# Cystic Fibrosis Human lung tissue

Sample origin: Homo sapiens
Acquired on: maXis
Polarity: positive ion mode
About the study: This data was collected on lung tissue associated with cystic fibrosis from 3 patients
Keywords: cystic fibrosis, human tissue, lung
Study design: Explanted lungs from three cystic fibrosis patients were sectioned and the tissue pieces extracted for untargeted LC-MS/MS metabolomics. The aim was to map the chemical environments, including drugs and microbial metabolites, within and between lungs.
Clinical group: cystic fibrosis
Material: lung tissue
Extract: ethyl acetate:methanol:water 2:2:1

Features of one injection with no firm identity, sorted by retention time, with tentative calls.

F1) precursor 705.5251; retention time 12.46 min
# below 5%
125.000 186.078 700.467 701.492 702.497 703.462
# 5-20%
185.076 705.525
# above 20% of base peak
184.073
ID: Likely the lipid PC 30:1 (C38H74NO8P, [M+H]+). The selected precursor is its M+1 isotope peak. Confidence 0.78.

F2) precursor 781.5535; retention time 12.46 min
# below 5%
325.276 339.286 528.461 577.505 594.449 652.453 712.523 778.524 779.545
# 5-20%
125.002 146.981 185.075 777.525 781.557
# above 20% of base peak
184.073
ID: Likely the lipid PC 36:5 (C44H78NO8P, [M+H]+). The selected precursor is its M+1 isotope peak. Confidence 0.75.

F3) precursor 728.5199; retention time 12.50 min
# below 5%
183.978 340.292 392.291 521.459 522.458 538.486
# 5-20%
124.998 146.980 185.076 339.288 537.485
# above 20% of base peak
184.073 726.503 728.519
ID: Likely formula C40H74NO8P ([M+H]+, ion C40H75NO8P+). Likely class: Glycerophospholipids. Confidence 0.88.
Assigned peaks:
339.288: C21H39O3+
521.459: C33H61O4+
538.486: C33H64NO4+
728.519: C40H75NO8P+ precursor

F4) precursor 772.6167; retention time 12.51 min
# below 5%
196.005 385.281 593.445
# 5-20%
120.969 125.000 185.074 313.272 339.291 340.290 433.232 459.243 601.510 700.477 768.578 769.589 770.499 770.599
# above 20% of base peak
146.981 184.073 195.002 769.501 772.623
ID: Likely the lipid PC O-36:2 (C44H86NO7P, [M+H]+).

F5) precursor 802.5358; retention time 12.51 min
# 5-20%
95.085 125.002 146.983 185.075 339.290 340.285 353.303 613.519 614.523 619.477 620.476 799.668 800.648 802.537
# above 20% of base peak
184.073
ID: Likely formula C46H76NO8P ([M+H]+, ion C46H77NO8P+). This scan alone may not settle the call. Confidence 0.82.
Assigned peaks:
95.085: C7H11+
339.290: C21H39O3+
340.285: C20H38NO3+
353.303: C22H41O3+
613.519: C40H69O4+
619.477: C41H63O4+
802.537: C46H77NO8P+ precursor

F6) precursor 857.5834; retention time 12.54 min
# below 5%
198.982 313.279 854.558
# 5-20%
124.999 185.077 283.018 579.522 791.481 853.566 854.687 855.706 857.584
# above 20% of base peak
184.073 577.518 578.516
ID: Likely the lipid PC 42:9 (C50H82NO8P, [M+H]+). The selected precursor is its M+1 isotope peak. Confidence 0.71.

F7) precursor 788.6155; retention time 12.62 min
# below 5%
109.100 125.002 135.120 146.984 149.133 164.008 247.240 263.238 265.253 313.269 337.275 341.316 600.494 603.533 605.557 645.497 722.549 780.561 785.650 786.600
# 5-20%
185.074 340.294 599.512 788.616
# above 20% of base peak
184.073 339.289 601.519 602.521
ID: Likely formula C44H86NO8P ([M+H]+, ion C44H87NO8P+). Likely class: Glycerophospholipids. Confidence 0.84.
Assigned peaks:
149.133: C11H17+
339.289: C21H39O3+
599.512: C36H72O4P+
722.549: C42H77NO6P+ loss of C2H10O2
788.616: C44H87NO8P+ precursor

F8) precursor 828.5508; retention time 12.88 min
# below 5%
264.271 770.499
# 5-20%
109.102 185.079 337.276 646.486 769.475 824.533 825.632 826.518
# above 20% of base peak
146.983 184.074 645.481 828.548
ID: Best ion formula, uncertain: C46H80NNaO8P+. Likely class: Glycerophospholipids. Confidence 0.89.
Assigned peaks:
109.102: C8H13+
769.475: C43H71NaO8P+ loss of C3H9N
828.548: C46H80NNaO8P+ precursor

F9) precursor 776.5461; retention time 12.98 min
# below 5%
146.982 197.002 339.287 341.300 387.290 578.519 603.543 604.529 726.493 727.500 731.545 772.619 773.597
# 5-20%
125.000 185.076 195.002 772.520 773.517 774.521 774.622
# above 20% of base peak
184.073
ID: Best ion formula, uncertain: C41H79NO10P+. This scan alone may not settle the call. Confidence 0.75.

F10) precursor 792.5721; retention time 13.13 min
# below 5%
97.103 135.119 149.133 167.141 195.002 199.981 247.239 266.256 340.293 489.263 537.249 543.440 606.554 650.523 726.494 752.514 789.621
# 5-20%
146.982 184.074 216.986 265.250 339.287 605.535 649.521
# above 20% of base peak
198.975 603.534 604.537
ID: Best ion formula, uncertain: C42H83NO10P+. This scan alone may not settle the call. Confidence 0.74.
Assigned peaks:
265.250: C18H33O+
339.287: C21H39O3+
603.534: C39H71O4+
605.535: C35H73O7+

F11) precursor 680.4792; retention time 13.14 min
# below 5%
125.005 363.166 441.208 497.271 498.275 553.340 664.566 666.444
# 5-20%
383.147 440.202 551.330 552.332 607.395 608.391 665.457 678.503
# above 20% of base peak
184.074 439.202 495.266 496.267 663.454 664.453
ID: Best ion formula, uncertain: C42H67NO4P+. Likely class: Organic phosphoric acids and derivatives. Confidence 0.86.
Assigned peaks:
439.202: C26H32O4P+
440.202: C25H31NO4P+
495.266: C30H40O4P+
551.330: C34H48O4P+
607.395: C38H56O4P+ loss of C4H11N
608.391: C37H55NO4P+ loss of C5H12
663.454: C42H64O4P+ loss of NH3
664.453: C41H63NO4P+ loss of CH4

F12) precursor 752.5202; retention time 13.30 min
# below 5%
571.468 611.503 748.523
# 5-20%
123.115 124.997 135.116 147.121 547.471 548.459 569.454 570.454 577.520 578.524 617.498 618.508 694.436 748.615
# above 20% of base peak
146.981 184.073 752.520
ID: Best ion formula, uncertain: C42H75NO8P+. Confidence 0.51.
Assigned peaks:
123.115: C9H15+
135.116: C10H15+
547.471: C35H63O4+
577.520: C37H69O4+
611.503: C40H67O4+
618.508: C38H68NO5+
752.520: C42H75NO8P+ precursor

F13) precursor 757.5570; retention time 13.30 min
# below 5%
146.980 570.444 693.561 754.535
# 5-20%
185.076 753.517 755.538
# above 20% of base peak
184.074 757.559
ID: Likely the lipid PC 34:3 (C42H78NO8P, [M+H]+). The selected precursor is its M+1 isotope peak. Confidence 0.74.

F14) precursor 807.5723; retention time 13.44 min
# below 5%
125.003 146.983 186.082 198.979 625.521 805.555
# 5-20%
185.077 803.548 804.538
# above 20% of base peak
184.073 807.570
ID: Likely the lipid PC 38:6 (C46H80NO8P, [M+H]+). The selected precursor is its M+1 isotope peak. Confidence 0.84.

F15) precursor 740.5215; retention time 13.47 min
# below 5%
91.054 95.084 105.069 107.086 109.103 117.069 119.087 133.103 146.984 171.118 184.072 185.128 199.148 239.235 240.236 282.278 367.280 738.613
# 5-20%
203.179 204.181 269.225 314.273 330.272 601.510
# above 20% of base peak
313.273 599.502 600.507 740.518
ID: Tentatively the lipid PE 36:4 (C41H74NO8P, [M+H]+). Confidence 0.55.
Assigned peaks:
107.086: C8H11+
117.069: C9H9+
119.087: C9H11+
203.179: C15H23+
269.225: C20H29+
313.273: C19H37O3+
599.502: C39H67O4+
740.518: C41H75NO8P+ precursor

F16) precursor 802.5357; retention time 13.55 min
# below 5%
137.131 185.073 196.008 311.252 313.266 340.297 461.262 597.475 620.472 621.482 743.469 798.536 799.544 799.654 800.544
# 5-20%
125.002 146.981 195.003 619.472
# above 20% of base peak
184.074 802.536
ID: Likely formula C46H76NO8P ([M+H]+, ion C46H77NO8P+). This scan alone may not settle the call. Confidence 0.84.

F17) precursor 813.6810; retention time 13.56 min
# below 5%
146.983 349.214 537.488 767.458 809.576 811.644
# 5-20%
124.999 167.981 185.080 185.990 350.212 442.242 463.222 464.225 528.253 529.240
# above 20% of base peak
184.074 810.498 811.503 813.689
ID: Tentatively the lipid SM 42:2;O2 (C47H93N2O6P, [M+H]+). Confidence 0.59.

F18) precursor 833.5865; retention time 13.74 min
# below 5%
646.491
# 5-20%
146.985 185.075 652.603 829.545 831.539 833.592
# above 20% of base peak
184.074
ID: Likely the lipid PC 40:7 (C48H82NO8P, [M+H]+). The selected precursor is its M+1 isotope peak. Confidence 0.76.

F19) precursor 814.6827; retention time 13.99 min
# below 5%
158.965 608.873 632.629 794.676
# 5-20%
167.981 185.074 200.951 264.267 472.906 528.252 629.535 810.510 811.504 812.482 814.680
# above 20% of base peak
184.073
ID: Tentatively the lipid SM 42:2;O2 (C47H93N2O6P, [M+H]+). The selected precursor is its M+1 isotope peak. Confidence 0.53.
